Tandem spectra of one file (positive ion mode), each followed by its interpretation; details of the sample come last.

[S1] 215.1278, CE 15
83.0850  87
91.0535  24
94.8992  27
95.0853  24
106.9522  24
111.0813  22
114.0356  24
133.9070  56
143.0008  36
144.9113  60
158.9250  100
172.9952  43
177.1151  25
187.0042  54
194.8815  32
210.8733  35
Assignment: Best ion formula, uncertain: C11H19O4+. The call may need more than this one scan. Much of the strong signal is not assigned to this ion. RT = 264 s

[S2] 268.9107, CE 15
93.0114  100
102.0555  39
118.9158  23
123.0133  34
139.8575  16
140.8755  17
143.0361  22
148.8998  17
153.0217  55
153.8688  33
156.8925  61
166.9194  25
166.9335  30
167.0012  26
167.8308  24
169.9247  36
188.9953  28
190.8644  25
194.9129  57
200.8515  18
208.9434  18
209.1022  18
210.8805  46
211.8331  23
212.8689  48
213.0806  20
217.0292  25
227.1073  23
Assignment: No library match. Formula: undetermined. Losses from the precursor: C6H6 to 190.8644. RT = 277 s

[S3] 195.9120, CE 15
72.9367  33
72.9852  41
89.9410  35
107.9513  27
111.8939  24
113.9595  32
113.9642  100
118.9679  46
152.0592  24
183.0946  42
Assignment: Reads as inorganic or metal-containing ion. A better scan would help confirm this. RT = 283 s

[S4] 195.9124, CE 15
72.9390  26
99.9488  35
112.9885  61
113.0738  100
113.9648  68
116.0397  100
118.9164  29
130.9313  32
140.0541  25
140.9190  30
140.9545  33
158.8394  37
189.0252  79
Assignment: Reads as inorganic or metal-containing ion. A better scan would help confirm this. RT = 291 s

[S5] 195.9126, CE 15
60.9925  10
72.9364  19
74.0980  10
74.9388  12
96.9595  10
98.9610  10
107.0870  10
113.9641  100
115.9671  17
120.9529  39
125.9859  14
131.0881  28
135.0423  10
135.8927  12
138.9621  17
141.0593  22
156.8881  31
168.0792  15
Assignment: Reads as inorganic or metal-containing ion. A better scan would help confirm this. RT = 299 s

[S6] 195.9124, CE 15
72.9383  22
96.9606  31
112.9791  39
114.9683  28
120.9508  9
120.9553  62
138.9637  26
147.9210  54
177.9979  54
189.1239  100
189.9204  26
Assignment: Reads as inorganic or metal-containing ion. A better scan would help confirm this. RT = 307 s

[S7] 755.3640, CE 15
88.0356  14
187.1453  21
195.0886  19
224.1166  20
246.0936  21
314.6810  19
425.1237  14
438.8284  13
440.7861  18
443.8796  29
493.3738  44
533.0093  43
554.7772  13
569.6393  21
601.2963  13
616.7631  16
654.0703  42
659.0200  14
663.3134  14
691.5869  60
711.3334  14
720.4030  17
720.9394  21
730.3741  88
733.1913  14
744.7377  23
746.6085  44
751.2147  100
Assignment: Reads as multiply charged ion. Another ion of the same compound would help confirm this. The spectrum may be mixed. RT = 317 s

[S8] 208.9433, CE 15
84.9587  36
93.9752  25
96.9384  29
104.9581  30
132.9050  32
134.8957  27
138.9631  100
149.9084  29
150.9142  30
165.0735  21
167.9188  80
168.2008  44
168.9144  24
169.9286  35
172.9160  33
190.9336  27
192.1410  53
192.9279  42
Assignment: Reads as inorganic or metal-containing ion. A better scan would help confirm this. The spectrum may be mixed. RT = 325 s

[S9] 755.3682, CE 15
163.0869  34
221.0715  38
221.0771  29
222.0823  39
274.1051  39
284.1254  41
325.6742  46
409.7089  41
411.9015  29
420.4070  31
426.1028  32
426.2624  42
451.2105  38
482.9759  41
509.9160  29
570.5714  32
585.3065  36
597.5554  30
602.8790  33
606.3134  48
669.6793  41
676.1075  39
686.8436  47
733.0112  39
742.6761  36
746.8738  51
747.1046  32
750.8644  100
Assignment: Reads as multiply charged ion. Another ion of the same compound would help confirm this. The spectrum may be mixed. RT = 330 s

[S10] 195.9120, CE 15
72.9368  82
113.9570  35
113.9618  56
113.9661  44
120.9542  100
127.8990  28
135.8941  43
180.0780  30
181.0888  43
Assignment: Reads as inorganic or metal-containing ion. A better scan would help confirm this. RT = 333 s

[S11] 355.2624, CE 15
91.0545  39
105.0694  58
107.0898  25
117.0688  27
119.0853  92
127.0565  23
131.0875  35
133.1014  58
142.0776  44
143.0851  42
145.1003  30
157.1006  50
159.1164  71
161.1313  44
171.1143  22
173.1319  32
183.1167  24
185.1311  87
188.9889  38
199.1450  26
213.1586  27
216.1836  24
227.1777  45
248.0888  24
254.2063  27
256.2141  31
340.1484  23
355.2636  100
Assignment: The ion is C24H35O2+. RT = 427 s

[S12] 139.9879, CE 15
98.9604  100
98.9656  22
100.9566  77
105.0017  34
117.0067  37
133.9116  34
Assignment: Reads as inorganic or metal-containing ion. A better scan would help confirm this. The spectrum may be mixed. RT = 444 s

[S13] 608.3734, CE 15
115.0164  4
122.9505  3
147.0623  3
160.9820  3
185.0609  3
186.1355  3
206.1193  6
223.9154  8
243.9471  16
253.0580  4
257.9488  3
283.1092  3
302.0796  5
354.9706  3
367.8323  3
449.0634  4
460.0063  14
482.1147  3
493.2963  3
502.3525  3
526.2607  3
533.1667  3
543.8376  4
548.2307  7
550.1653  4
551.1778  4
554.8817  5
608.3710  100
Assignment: Reads as multiply charged ion. Another ion of the same compound would help confirm this. The spectrum may be mixed. RT = 462 s

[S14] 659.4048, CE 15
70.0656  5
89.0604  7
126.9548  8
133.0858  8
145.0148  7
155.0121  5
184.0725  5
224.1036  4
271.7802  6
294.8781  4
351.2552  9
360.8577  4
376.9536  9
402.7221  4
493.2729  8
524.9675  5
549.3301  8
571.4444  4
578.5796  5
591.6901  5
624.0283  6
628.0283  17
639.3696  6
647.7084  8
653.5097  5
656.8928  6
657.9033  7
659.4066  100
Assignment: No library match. Formula: undetermined. The spectrum may be mixed. RT = 471 s

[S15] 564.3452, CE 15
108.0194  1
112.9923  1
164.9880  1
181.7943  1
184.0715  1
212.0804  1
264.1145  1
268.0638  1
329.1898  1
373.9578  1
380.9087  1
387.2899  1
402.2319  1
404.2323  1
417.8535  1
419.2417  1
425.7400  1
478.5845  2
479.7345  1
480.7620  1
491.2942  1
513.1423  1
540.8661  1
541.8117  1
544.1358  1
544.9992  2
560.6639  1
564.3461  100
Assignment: Reads as multiply charged ion. Another ion of the same compound would help confirm this. The spectrum may be mixed. RT = 479 s

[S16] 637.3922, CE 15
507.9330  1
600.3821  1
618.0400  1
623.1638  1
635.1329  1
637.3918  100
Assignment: Reads as multiply charged ion. Another ion of the same compound would help confirm this. The spectrum may be mixed. RT = 486 s

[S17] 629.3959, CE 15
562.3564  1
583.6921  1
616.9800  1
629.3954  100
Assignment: Reads as multiply charged ion. Another ion of the same compound would help confirm this. RT = 513 s

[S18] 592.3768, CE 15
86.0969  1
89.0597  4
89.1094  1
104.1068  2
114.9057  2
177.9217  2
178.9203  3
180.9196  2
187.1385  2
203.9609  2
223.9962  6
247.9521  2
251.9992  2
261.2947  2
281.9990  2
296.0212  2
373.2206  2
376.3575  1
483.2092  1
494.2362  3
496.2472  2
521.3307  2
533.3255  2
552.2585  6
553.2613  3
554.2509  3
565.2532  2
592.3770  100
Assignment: Reads as multiply charged ion. Another ion of the same compound would help confirm this. The spectrum may be mixed. RT = 534 s

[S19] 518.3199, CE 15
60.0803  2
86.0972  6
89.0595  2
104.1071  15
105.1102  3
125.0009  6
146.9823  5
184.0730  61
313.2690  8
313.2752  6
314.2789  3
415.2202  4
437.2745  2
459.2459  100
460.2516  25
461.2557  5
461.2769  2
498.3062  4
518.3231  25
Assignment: Tentatively the lipid LPC 16:0 (C24H50NO7P, [M+Na]+). RT = 536 s.
Peak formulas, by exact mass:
- 518.3231 C24H50NNaO7P+ precursor
- 459.2459 C21H41NaO7P+ loss of C3H9N
- 313.2752 C19H37O3+
- 146.9823 C2H5NaO4P+
- 104.1071 C5H14NO+
- 86.0972 C5H12N+

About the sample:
Mass spectrometer: Waters SYNAPT G2-S
